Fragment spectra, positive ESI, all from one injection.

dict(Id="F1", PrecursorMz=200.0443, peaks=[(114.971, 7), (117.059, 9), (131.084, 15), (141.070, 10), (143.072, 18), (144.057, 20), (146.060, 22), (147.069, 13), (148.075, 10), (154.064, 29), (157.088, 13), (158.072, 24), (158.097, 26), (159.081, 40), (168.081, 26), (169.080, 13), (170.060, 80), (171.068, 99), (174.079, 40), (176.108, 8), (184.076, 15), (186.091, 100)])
Unknown. RT 1.0 min.

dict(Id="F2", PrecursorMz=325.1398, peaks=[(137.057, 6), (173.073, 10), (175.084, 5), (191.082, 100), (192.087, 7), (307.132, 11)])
[M+H]+ of C15H20N2O6, probably Quinoxalinedione + 2Methyl +, Cc1cc2[nH]c(=O)c(=O)n(CC(O)C(O)C(O)CO)c2cc1C. Likely class: Diazanaphthalenes. RT 2.9 min.
Structure candidates for C15H20N2O6 [M+H]+, most likely first: Quinoxalinedione + 2Methyl +, Cc1cc2[nH]c(=O)c(=O)n(CC(O)C(O)C(O)CO)c2cc1C 78%; Cc1cc2[nH]c(=O)c(=O)[nH]c2c(CC(O)C(O)C(O)CO)c1C 5%; other 17%
Assigned peaks: 191.082 C10H11N2O2+ (piece *n1c(=O)c(=O)[nH]c2cc(C)c(C)cc21)

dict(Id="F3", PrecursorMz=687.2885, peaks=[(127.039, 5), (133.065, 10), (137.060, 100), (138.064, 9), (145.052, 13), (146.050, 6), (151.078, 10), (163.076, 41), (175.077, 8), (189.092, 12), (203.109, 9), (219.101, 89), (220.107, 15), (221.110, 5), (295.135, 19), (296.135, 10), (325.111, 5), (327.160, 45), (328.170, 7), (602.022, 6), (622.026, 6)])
Likely Secoisolariciresinol diglucoside, COc1cc(CC(COC2OC(CO)C(O)C(O)C2O)C(COC2OC(CO)C(O)C(O)C2O)Cc2ccc(O)c(OC)c2)ccc1O or a close isomer (C32H46O16, [M+H]+). Likely class: Lignan glycosides. RT 3.4 min.
Structure candidates for C32H46O16 [M+H]+, most likely first: Secoisolariciresinol diglucoside, COc1cc(CC(COC2OC(CO)C(O)C(O)C2O)C(COC2OC(CO)C(O)C(O)C2O)Cc2ccc(O)c(OC)c2)ccc1O 31%; other 69%
Assigned peaks: 127.039 C6H7O3+; 133.065 C9H9O+; 137.060 C8H9O2+; 163.076 C10H11O2+; 189.092 C12H13O2+; 219.101 C13H15O3+; 295.135 C19H19O3+; 327.160 C20H23O4+

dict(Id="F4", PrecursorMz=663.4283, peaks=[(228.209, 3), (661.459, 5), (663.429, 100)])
The ion is C32H64NaO12+. Another ion of the same compound would help confirm this. RT 7.1 min.

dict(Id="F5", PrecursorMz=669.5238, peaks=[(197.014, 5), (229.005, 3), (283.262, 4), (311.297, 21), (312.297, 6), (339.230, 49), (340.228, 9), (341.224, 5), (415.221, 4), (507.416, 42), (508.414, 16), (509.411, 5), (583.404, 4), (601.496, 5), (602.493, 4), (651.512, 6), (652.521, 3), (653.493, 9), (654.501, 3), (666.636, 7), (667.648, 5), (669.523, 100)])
Losses from the precursor: H2O to 651.512. Candidate ion formulas, none certain: C41H69N2O5+ (77% of fragment height). RT 9.3 min.

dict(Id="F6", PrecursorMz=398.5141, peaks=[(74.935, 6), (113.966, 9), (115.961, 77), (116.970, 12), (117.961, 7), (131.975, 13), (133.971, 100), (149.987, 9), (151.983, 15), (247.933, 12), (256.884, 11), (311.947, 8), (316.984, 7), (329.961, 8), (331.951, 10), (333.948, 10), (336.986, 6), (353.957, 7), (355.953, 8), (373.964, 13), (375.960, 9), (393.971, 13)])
Likely inorganic or metal-containing ion. RT 12.5 min.

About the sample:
Source given for the study: food metagenome
Mass spectrometer: maXis
Preparation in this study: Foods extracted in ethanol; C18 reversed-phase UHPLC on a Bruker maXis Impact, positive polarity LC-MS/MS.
Material: food
Dose: 10x dilution
Extract: ethanol
Method: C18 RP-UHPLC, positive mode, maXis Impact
Data set: FOOD Project - Plate 1
Tags: Global FoodOmics, plate_1, simple and complex
